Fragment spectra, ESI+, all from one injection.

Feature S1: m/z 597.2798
87.050;33 186.116;34 342.993;33 377.002;55 401.128;35 447.041;32
473.496;33 539.272;151 [C26H40KN6O4+] 540.271;78 597.278;1000 [C28H42KN6O6+ precursor]
Call: Best ion formula, uncertain: C28H42KN6O6+. Another ion of the same compound would help confirm this. Observed at 3.4 min.

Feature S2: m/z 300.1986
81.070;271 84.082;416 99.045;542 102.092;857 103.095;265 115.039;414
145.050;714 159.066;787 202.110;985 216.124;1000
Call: Probably not a sample metabolite as such: magnesium adduct ion, MgC12H31NO4Na+. Observed at 3.1 min.

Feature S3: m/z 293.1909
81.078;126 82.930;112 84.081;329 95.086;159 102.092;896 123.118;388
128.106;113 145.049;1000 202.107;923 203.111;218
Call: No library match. No confident formula. By mass alone: 123.118 C9H15+, 84.081 C5H10N+. Observed at 2.9 min.

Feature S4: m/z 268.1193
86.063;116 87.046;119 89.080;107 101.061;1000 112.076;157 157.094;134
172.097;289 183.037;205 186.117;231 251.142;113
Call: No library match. No confident formula. By mass alone: 101.061 C5H9O2+, 87.046 C4H7O2+. Observed at 3.4 min.

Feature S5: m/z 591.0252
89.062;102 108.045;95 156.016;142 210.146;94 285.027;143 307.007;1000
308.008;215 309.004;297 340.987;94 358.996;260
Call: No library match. No confident formula. By mass alone: 89.062 C4H9O2+. Observed at 3.4 min.

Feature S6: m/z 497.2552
172.101;156 253.091;92 255.102;122 [C16H15O3+] 277.091;102 367.151;110 437.359;96
453.199;120 [C20H29N4O8+] 479.245;473 [C23H35N4O7+] 480.254;233 497.255;1000 [C23H37N4O8+ precursor]
Call: Best ion formula, uncertain: C23H37N4O8+. Another ion of the same compound would help confirm this. Observed at 3.1 min.

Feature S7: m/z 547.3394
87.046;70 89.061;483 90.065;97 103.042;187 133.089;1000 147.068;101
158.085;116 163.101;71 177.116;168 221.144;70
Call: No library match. No confident formula. By mass alone: 89.061 C4H9O2+, 87.046 C4H7O2+. Observed at 3.3 min.

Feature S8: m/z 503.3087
87.044;105 [C4H7O2+] 89.061;863 [C4H9O2+ (*CCOCCO)] 90.068;87 103.040;300 [C4H7O3+] 131.068;76 133.087;1000 [C6H13O3+ (*CCOCCOCCO)]
177.116;101 178.113;90 221.141;74 239.148;101 [C10H23O6+ (*OCCOCCOCCOCCOCCO)]
Call: Likely undecaethylene glycol, OCCOCCOCCOCCOCCOCCOCCOCCOCCOCCOCCO (C22H46O12, [M+H]+). Likely class: Organooxygen compounds. Observed at 3.3 min.
Structure candidates for C22H46O12 [M+H]+, most likely first: undecaethylene glycol, OCCOCCOCCOCCOCCOCCOCCOCCOCCOCCOCCO 85%; other 15%

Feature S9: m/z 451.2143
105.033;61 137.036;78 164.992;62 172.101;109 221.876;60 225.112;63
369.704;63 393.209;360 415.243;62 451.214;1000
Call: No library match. Candidate ion formulas, none certain: C27H32ClN2O2+ 0.09. Observed at 3.2 min.

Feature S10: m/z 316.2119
81.072;155 84.082;148 [C5H10N+] 87.045;92 [C4H7O2+] 102.092;1000 [C5H12NO+] 103.101;131 113.966;88
115.039;90 [C5H7O3+] 123.119;315 197.107;116 316.211;131 [C16H30NO5+ precursor]
Call: C16H30NO5+; most likely C16H29NO5 as [M+H]+. No structure assigned. A better scan would help confirm this. Observed at 2.7 min.
Structure candidates for C16H29NO5 [M+H]+, most likely first: COC(=O)CCC(=O)OCCN1C(C)(C)CC(O)CC1(C)C 9%; CC1(C)CC(OC(=O)CCCC(=O)O)CC(C)(C)N1CCO (in silico) 3%; other 88%

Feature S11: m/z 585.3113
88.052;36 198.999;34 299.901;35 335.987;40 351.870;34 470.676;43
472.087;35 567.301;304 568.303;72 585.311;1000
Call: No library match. No confident formula. Losses from the precursor: H2O to 567.301. Observed at 3.2 min.

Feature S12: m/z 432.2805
87.043;120 [C4H7O2+] 89.060;899 [C4H9O2+] 133.085;1000 [C6H13O3+] 134.087;159 147.116;119 [C11H15+] 177.110;140
210.961;114 233.070;182 344.931;111 415.255;170 [C18H39O10+]
Call: Composition C18H42NO10+; not identified further. A better scan would help confirm this. Observed at 3.1 min.

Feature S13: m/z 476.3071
89.060;659 [C4H9O2+ (*CCOCCO)] 131.069;249 [C6H11O3+] 133.086;1000 [C6H13O3+ (*CCOCCOCCO)] 134.092;163 175.094;140 177.112;482 [C8H17O4+ (*CCOCCOCCOCCO)]
221.141;173 265.163;185 459.284;264 [C20H43O11+] 460.280;172 [C19H42NO11+]
Call: Likely decaethylene glycol, OCCOCCOCCOCCOCCOCCOCCOCCOCCOCCO (C20H42O11, [M+NH4]+). Likely class: Organooxygen compounds. Observed at 3.2 min.
Structure candidates for C20H42O11 [M+NH4]+, most likely first: decaethylene glycol, OCCOCCOCCOCCOCCOCCOCCOCCOCCOCCO 85%; other 15%

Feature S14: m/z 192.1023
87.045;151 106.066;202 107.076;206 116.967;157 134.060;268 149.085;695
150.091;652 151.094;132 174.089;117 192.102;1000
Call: Composition C11H14NO2+; not identified further. Observed at 2.9 min.

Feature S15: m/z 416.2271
101.025;64 [C4H5O3+] 115.038;69 [C5H7O3+] 123.116;176 [C9H15+] 145.050;432 [C6H9O4+] 159.065;130 [C7H11O4+] 202.108;1000 [C9H16NO4+]
203.110;141 216.123;300 [C10H18NO4+] 228.124;98 [C11H18NO4+] 416.224;160 [C20H34NO8+ precursor]
Call: C20H34NO8+; most likely C20H33NO8 as [M+H]+. No structure assigned. A better scan would help confirm this. Observed at 3.1 min.

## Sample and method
Source given for the study: environmental samples
MS platform: maXis
Preparation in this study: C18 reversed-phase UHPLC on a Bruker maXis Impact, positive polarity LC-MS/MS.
Setting: cave
Material: bacterial isolate
Dataset: Cave Bacteria Metabolic Profiling
Repository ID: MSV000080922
